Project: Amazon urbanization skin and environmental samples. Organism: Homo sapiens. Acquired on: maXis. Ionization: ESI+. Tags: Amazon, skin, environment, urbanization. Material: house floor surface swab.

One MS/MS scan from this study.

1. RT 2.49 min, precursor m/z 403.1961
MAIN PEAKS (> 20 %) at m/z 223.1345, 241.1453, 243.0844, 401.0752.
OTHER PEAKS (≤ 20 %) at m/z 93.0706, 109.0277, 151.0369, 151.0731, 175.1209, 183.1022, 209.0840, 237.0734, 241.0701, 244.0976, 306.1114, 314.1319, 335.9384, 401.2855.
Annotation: Mass differences fit C6H12O6 to 223.1345. Low-mass fragments fit 93.0706 C7H9+. Formula: undetermined. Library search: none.
